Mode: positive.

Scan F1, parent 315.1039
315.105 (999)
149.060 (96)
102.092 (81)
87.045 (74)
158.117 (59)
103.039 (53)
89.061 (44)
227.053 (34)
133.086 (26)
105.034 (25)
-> By mass alone: 103.039 C4H7O3+, 102.092 C5H12NO+, 87.045 C4H7O2+. Retention time: 1.6 min.

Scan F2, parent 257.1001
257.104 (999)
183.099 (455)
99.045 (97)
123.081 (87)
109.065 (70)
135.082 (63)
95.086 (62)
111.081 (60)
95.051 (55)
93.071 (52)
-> Neutral losses: C2H2O3 to 183.099. By mass alone: 111.081 C7H11O+, 99.045 C5H7O2+, 95.086 C7H11+. Retention time: 1.6 min.

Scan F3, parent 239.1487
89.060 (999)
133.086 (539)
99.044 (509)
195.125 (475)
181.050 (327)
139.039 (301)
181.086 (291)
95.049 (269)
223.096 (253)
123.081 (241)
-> Tentatively pentaethylene glycol, OCCOCCOCCOCCOCCO or a related isomer (C10H22O6, [M+H]+). Retention time: 1.6 min.

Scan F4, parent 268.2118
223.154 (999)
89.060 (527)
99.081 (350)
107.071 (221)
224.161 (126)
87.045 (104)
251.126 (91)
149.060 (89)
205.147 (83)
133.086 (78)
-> C12H30NO5+; most likely C12H26O5 as [M+NH4]+. No structure assigned. Estimated probability 0.83. Retention time: 1.6 min.
Peak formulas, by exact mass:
- 87.045 = C4H7O2+
- 89.060 = C4H9O2+
- 99.081 = C6H11O+
- 107.071 = C4H11O3+
- 223.154 = C10H23O5+ loss of C2H7N

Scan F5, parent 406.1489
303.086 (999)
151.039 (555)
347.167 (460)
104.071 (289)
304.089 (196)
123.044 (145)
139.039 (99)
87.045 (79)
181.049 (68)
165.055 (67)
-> C20H24NO8+; most likely C20H23NO8 as [M+H]+. No structure assigned. Estimated probability 0.75. Retention time: 1.7 min.
Candidates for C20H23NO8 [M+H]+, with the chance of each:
- 0.14 O=C(O)CCCNCc1c(O)cc(O)c2c1OC(c1ccc(O)c(O)c1)C(O)C2 (in silico)
- 0.86 none of these
Peak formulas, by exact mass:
- 87.045 = C4H7O2+
- 104.071 = C4H10NO2+
- 123.044 = C7H7O2+
- 139.039 = C7H7O3+
- 151.039 = C8H7O3+
- 165.055 = C9H9O3+
- 181.049 = C9H9O4+
- 303.086 = C16H15O6+

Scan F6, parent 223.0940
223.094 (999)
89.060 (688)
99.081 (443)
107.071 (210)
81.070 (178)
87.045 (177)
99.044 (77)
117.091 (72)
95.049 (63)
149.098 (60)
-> Tentative composition C10H16NaO4+. A better scan would help confirm this. Estimated probability 0.76. Retention time: 1.7 min.
Peak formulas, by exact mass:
- 81.070 = C6H9+
- 87.045 = C4H7O2+
- 89.060 = C4H9O2+
- 95.049 = C6H7O+
- 99.044 = C5H7O2+
- 99.081 = C6H11O+
- 107.071 = C4H11O3+
- 117.091 = C6H13O2+
- 223.094 = C10H16NaO4+ (precursor)

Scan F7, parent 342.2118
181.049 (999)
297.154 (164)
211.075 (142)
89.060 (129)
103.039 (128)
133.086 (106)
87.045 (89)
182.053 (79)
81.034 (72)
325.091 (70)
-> Tentative composition C14H32NO8+. Estimated probability 0.67. Retention time: 1.7 min.
Peak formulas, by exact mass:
- 81.034 = C5H5O+
- 87.045 = C4H7O2+
- 89.060 = C4H9O2+
- 103.039 = C4H7O3+
- 181.049 = C9H9O4+
- 297.154 = C12H25O8+ loss of C2H7N

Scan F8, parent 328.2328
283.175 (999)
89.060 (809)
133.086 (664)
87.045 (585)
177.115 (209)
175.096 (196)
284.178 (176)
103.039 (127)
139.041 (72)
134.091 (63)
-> Tentative composition C14H34NO7+. Estimated probability 0.78. Retention time: 1.7 min.
Peak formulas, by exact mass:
- 87.045 = C4H7O2+
- 89.060 = C4H9O2+
- 103.039 = C4H7O3+
- 175.096 = C8H15O4+
- 177.115 = C11H15NO+•
- 283.175 = C12H27O7+ loss of C2H7N

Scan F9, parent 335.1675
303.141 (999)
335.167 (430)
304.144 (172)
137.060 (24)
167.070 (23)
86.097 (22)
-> C13H28NaO8+; most likely C13H28O8 as [M+Na]+. No structure assigned. This ion alone may not settle the call. Estimated probability 0.77. Retention time: 1.7 min.
Peak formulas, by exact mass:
- 303.141 = C12H24NaO7+ loss of CH4O
- 335.167 = C13H28NaO8+ (precursor)

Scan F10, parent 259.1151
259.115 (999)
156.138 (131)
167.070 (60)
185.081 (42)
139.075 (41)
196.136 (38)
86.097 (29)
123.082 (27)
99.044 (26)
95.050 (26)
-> By mass alone: 95.050 C6H7O+, 86.097 C5H12N+. Commonly read as 86.097 (leucine or isoleucine immonium), though other structures fit. Retention time: 1.7 min.

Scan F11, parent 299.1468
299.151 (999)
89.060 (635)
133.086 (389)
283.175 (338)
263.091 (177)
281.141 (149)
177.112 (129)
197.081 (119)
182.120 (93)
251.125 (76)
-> By mass alone: 89.060 C4H9O2+. Commonly read as 89.060 (polyethylene glycol unit), though other structures fit. Retention time: 1.7 min.

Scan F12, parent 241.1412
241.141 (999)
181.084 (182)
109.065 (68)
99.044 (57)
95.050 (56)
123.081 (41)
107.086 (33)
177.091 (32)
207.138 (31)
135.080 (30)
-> Tentative composition C11H22NaO4+. A better scan would help confirm this. Estimated probability 0.80. Retention time: 1.7 min.
Peak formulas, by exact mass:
- 95.050 = C6H7O+
- 99.044 = C5H7O2+
- 107.086 = C8H11+
- 109.065 = C7H9O+
- 123.081 = C8H11O+
- 135.080 = C9H11O+
- 181.084 = C8H14NaO3+ loss of C3H8O
- 241.141 = C11H22NaO4+ (precursor)

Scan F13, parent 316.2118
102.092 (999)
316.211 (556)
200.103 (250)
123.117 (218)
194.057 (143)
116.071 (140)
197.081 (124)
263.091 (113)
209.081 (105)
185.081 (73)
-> C16H30NO5+; most likely C16H29NO5 as [M+H]+. No structure assigned. Estimated probability 0.84. Retention time: 1.7 min.
Candidates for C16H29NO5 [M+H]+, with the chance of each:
- 0.13 COC(=O)CCC(=O)OCCN1C(C)(C)CC(O)CC1(C)C
- 0.87 none of these
Peak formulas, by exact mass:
- 102.092 = C5H12NO+
- 116.071 = C5H10NO2+
- 123.117 = C9H15+
- 185.081 = C9H13O4+
- 316.211 = C16H30NO5+ (precursor)

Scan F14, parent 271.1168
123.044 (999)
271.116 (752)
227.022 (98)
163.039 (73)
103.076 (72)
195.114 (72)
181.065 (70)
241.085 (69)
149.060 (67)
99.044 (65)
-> By mass alone: 123.044 C7H7O2+, 103.076 C5H11O2+, 99.044 C5H7O2+. Formula candidates: C13H19O6+ (score 0.32, explains 67%). Retention time: 1.7 min.

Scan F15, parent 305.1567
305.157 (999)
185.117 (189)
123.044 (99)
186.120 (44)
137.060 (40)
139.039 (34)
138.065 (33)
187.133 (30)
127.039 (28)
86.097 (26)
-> By mass alone: 123.044 C7H7O2+, 86.097 C5H12N+. Retention time: 1.8 min.

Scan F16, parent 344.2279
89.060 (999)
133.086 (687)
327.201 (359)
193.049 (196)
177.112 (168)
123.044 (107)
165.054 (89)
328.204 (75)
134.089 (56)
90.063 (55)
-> [M+NH4]+ of C14H30O8, probably heptaethylene glycol, OCCOCCOCCOCCOCCOCCOCCO. Estimated probability 0.80. Retention time: 1.8 min.
Candidates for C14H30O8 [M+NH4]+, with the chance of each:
- 0.80 heptaethylene glycol, OCCOCCOCCOCCOCCOCCOCCO
- 0.20 none of these
Peak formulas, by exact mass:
- 89.060 = C4H9O2+ (*CCOCCO)
- 123.044 = C7H7O2+
- 165.054 = C9H9O3+
- 177.112 = C8H17O4+ (*CCOCCOCCOCCO)
- 327.201 = C14H31O8+ loss of NH3

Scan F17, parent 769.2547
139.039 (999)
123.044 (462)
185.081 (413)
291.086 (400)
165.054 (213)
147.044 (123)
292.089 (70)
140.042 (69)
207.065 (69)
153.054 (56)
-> Tentative composition C35H45O19+. Estimated probability 0.67. Retention time: 1.8 min.
Peak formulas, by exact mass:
- 123.044 = C7H7O2+
- 139.039 = C7H7O3+
- 147.044 = C9H7O2+
- 153.054 = C8H9O3+
- 165.054 = C9H9O3+
- 185.081 = C9H13O4+
- 207.065 = C11H11O4+
- 291.086 = C15H15O6+

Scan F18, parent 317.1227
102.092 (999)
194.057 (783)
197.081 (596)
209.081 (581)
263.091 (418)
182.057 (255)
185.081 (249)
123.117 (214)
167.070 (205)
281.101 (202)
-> C14H21O8+; most likely C14H20O8 as [M+H]+. No structure assigned. Estimated probability 0.95. Retention time: 1.8 min.
Peak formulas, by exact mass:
- 123.117 = C9H15+
- 167.070 = C9H11O3+
- 182.057 = C9H10O4+•
- 185.081 = C9H13O4+
- 194.057 = C10H10O4+•
- 197.081 = C10H13O4+
- 209.081 = C11H13O4+
- 263.091 = C14H15O5+ loss of 3 H2O
- 281.101 = C14H17O6+ loss of 2 H2O

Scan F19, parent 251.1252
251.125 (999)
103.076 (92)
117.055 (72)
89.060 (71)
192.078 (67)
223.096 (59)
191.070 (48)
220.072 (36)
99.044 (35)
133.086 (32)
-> Tentative composition C12H20NaO4+. Retention time: 1.8 min.

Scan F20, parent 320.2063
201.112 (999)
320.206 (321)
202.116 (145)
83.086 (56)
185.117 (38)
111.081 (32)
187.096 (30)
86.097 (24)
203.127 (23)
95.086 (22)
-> Tentative composition C15H30NO6+. This ion alone may not settle the call. Estimated probability 0.81. Retention time: 1.8 min.
Peak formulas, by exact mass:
- 83.086 = C6H11+
- 201.112 = C10H17O4+
- 320.206 = C15H30NO6+ (precursor)

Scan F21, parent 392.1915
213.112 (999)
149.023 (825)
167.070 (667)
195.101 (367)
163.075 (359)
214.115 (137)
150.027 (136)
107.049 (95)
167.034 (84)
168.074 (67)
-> Tentatively Dihydrosyringin, COc1cc(CCCO)cc(OC)c1OC1OC(CO)C(O)C(O)C1O or a related isomer (C17H26O9, [M+NH4]+). Estimated probability 0.62. Retention time: 1.8 min.
Candidates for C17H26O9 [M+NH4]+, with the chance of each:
- 0.62 Dihydrosyringin, COc1cc(CCCO)cc(OC)c1OC1OC(CO)C(O)C(O)C1O
- 0.38 none of these
Peak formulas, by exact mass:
- 107.049 = C7H7O+
- 149.023 = C8H5O3+
- 163.075 = C10H11O2+
- 167.034 = C8H7O4+
- 167.070 = C9H11O3+
- 195.101 = C11H15O3+
- 213.112 = C11H17O4+

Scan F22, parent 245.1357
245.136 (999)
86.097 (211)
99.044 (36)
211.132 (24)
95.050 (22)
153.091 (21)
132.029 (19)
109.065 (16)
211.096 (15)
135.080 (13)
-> Unknown. Retention time: 1.8 min.

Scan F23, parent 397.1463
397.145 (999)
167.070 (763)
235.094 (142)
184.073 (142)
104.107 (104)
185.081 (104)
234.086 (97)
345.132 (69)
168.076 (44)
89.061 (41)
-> Neutral losses: C6H10O5 to 235.094. By mass alone: 104.107 C5H14NO+. Retention time: 1.8 min.

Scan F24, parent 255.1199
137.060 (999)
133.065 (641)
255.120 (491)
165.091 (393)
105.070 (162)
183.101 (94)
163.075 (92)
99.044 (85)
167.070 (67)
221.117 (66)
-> Tentative composition C11H20NaO5+. This ion alone may not settle the call. Estimated probability 0.71. Retention time: 1.8 min.
Peak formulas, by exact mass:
- 99.044 = C5H7O2+
- 105.070 = C8H9+
- 133.065 = C9H9O+
- 137.060 = C8H9O2+
- 163.075 = C10H11O2+ loss of CH9NaO3
- 165.091 = C10H13O2+ loss of CH7NaO3
- 167.070 = C9H11O3+ loss of C2H9NaO2
- 183.101 = C10H15O3+ loss of CH5NaO2
- 255.120 = C11H20NaO5+ (precursor)

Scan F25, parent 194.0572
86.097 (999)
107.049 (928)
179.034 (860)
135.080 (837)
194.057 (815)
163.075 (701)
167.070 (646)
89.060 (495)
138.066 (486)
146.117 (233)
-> By mass alone: 138.066 C6H8N3O+, 89.060 C4H9O2+, 86.097 C5H12N+. Commonly read as 89.060 (polyethylene glycol unit), 86.097 (leucine or isoleucine immonium), though other structures fit. Formula candidates: C6H13NO4P+ (score 0.12, explains 55%). Retention time: 1.9 min.

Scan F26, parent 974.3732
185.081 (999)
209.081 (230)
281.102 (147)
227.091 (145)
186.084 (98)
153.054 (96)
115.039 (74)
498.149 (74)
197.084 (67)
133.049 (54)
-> Tentative composition C40H64NO26+. Estimated probability 0.67. Retention time: 1.9 min.
Peak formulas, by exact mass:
- 115.039 = C5H7O3+
- 133.049 = C5H9O4+
- 153.054 = C8H9O3+
- 185.081 = C9H13O4+
- 209.081 = C11H13O4+
- 227.091 = C11H15O5+
- 281.102 = C14H17O6+
- 498.149 = C36H20NO2+

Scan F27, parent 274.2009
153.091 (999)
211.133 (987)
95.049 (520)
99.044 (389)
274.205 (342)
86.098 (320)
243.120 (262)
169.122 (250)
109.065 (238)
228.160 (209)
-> Tentative composition C14H28NO4+. Retention time: 1.9 min.

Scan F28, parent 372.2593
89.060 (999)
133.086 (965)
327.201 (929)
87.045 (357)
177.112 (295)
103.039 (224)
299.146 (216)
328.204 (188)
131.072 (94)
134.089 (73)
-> C16H38NO8+; most likely C16H34O8 as [M+NH4]+. No structure assigned. Class: Organooxygen compounds. Estimated probability 0.86. Retention time: 1.9 min.
Candidates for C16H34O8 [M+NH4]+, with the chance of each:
- 0.30 CCOCCOCCOCCOCCOCCOCCOCCO
- 0.05 CCC(O)COCCOCCOCCOCCOCCOCCO
- 0.65 none of these
Peak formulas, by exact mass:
- 87.045 = C4H7O2+
- 89.060 = C4H9O2+
- 103.039 = C4H7O3+
- 177.112 = C8H17O4+
- 327.201 = C14H31O8+ loss of C2H7N

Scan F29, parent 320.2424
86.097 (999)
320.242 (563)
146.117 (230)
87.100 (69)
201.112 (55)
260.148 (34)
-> By mass alone: 86.097 C5H12N+. Commonly read as 86.097 (leucine or isoleucine immonium), though other structures fit. Formula candidates: C16H34NO5+ (score 0.66, explains 61%). Retention time: 1.9 min.

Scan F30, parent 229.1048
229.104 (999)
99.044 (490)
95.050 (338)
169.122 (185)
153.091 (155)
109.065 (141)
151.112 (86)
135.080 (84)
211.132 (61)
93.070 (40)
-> Tentative composition C9H18NaO5+. The call may need more than this one scan. Estimated probability 0.67. Retention time: 1.9 min.
Peak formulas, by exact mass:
- 93.070 = C7H9+
- 95.050 = C6H7O+
- 99.044 = C5H7O2+
- 109.065 = C7H9O+
- 135.080 = C9H11O+ loss of H7NaO4
- 153.091 = C9H13O2+ loss of H5NaO3
- 229.104 = C9H18NaO5+ (precursor)

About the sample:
Listed for the study as a whole: Homo sapiens, environmental samples
Mass spectrometer: Orbitrap (Q-Exactive)
Preparation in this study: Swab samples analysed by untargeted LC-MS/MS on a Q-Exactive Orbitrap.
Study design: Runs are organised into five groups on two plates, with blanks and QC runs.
This injection: material: swab
